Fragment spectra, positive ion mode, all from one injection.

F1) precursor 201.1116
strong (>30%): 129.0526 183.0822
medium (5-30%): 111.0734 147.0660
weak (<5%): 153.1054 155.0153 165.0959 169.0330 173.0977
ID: Best ion formula, uncertain: C10H17O4+. A better scan would help confirm this. Much of the strong signal is not assigned to this ion. RT = 6.1 min

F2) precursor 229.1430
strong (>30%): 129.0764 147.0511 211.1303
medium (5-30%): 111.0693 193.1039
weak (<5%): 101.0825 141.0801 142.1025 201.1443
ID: Best ion formula, uncertain: C12H21O4+. A better scan would help confirm this. RT = 6.1 min

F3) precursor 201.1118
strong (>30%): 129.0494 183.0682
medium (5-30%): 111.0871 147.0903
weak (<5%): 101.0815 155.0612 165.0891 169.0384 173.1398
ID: Best ion formula, uncertain: C10H17O4+. A better scan would help confirm this. Much of the strong signal is not assigned to this ion. RT = 6.1 min

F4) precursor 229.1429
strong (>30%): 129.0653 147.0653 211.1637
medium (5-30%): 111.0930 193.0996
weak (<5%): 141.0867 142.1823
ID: The ion is C12H21O4+. A better scan would help confirm this. Much of the strong signal is not assigned to this ion. RT = 6.1 min

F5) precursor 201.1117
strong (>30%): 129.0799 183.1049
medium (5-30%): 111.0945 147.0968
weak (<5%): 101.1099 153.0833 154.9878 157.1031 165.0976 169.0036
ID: Best ion formula, uncertain: C10H17O4+. A better scan would help confirm this. Much of the strong signal is not assigned to this ion. RT = 6.1 min

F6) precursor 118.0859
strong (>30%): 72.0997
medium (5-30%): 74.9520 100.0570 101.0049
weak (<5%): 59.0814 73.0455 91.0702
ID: Best ion formula, uncertain: C5H12NO2+. Much of the strong signal is not assigned to this ion. RT = 6.1 min

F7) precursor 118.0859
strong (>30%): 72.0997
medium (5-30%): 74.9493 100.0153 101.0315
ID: Best ion formula, uncertain: C5H12NO2+. Much of the strong signal is not assigned to this ion. RT = 6.1 min

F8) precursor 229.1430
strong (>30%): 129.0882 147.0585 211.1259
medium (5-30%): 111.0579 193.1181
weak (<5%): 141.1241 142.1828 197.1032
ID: Best ion formula, uncertain: C12H21O4+. A better scan would help confirm this. Much of the strong signal is not assigned to this ion. RT = 6.2 min

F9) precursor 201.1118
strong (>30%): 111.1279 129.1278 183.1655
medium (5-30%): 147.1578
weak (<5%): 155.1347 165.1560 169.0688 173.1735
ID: Best ion formula, uncertain: C10H17O4+. A better scan would help confirm this. Much of the strong signal is not assigned to this ion. RT = 6.1 min

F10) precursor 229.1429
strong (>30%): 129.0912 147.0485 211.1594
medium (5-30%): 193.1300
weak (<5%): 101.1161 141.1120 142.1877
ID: Best ion formula, uncertain: C12H21O4+. A better scan would help confirm this. Much of the strong signal is not assigned to this ion. RT = 6.1 min

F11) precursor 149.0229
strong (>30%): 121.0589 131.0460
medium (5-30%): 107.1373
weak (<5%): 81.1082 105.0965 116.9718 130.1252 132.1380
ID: Best ion formula, uncertain: C8H5O3+. A better scan would help confirm this. Much of the strong signal is not assigned to this ion. RT = 6.1 min

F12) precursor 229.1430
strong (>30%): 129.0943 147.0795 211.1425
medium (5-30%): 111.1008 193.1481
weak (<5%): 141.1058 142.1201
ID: Best ion formula, uncertain: C12H21O4+. Much of the strong signal is not assigned to this ion. RT = 6.1 min

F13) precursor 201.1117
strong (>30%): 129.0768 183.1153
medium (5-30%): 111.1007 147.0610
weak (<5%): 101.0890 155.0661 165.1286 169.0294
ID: Best ion formula, uncertain: C10H17O4+. A better scan would help confirm this. Much of the strong signal is not assigned to this ion. RT = 6.1 min

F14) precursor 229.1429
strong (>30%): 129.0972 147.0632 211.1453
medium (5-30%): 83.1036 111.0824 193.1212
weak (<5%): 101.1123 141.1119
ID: Best ion formula, uncertain: C12H21O4+. A better scan would help confirm this. Much of the strong signal is not assigned to this ion. RT = 6.1 min

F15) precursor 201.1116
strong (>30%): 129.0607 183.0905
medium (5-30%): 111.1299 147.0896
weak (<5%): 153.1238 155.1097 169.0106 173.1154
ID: Best ion formula, uncertain: C10H17O4+. A better scan would help confirm this. Much of the strong signal is not assigned to this ion. RT = 6.1 min

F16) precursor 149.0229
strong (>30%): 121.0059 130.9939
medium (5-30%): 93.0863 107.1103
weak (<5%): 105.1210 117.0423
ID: Best ion formula, uncertain: C8H5O3+. A better scan would help confirm this. Much of the strong signal is not assigned to this ion. RT = 6.2 min

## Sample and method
Organism or sample type: Homo sapiens
Acquired on: LTQ Orbitrap Velos (Thermo Scientific)
Sample: material: maternal plasma
Project: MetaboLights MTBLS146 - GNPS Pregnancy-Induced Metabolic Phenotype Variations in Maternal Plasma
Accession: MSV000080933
